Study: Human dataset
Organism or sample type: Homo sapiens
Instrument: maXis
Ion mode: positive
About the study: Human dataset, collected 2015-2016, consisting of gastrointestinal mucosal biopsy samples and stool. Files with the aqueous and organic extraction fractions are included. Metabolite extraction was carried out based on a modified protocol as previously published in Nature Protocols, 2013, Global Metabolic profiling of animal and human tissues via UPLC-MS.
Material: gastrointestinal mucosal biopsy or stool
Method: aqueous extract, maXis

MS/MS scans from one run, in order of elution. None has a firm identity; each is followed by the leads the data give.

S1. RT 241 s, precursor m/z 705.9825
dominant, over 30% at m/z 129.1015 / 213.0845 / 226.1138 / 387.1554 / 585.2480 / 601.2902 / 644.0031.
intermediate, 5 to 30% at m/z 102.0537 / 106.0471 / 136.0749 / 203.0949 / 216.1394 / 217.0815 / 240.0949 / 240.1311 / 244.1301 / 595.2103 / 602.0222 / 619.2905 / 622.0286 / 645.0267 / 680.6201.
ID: Fragments with one fitting formula: 102.0537 C4H8NO2+.

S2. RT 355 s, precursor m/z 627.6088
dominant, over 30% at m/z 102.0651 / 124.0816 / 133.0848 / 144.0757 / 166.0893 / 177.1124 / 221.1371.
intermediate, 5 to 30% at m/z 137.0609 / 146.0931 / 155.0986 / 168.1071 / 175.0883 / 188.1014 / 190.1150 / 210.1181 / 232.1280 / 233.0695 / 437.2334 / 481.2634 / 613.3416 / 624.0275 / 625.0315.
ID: Fragments with one fitting formula: 102.0651 C3H8N3O+.

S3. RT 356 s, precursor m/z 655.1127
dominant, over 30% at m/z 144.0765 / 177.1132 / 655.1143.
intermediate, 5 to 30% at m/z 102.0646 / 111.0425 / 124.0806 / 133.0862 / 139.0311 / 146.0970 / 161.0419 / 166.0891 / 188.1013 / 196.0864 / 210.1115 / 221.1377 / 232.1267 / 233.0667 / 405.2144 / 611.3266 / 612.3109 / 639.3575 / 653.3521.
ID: Fragments with one fitting formula: 146.0970 C10H12N+, 102.0646 C3H8N3O+.

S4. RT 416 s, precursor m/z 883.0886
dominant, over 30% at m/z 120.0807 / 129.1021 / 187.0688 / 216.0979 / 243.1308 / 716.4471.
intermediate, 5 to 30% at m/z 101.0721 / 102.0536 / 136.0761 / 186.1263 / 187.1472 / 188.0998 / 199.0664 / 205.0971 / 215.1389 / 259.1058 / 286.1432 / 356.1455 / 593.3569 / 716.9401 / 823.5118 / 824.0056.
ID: Fragments with one fitting formula: 136.0761 C8H10NO+, 120.0807 C8H10N+, 102.0536 C4H8NO2+.

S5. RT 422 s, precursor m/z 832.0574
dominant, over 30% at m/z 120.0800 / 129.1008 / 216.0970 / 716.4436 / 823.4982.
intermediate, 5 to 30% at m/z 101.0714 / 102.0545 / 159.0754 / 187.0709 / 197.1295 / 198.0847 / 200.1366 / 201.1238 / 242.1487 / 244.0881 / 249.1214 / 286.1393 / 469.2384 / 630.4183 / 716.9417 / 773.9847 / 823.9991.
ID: Fragments with one fitting formula: 102.0545 C4H8NO2+, 101.0714 C4H9N2O+.

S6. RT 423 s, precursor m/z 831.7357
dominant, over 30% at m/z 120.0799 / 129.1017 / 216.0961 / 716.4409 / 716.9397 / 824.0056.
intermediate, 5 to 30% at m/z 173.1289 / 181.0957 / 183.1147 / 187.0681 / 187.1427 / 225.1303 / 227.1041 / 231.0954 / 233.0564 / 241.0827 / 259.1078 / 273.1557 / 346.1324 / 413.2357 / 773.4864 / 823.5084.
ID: Unassigned.

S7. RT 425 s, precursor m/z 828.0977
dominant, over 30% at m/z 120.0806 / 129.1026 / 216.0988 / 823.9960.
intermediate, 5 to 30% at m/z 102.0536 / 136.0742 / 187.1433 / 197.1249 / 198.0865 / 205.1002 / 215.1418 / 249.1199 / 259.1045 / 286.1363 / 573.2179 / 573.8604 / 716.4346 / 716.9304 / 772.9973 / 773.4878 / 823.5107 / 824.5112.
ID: Fragments with one fitting formula: 120.0806 C8H10N+, 102.0536 C4H8NO2+.

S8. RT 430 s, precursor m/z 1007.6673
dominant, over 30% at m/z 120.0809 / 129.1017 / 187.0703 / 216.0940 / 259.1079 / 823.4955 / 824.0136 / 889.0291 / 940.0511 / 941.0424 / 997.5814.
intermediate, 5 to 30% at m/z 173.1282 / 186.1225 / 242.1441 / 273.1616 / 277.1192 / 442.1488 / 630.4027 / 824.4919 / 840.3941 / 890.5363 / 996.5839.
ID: Fragments with one fitting formula: 120.0809 C8H10N+.
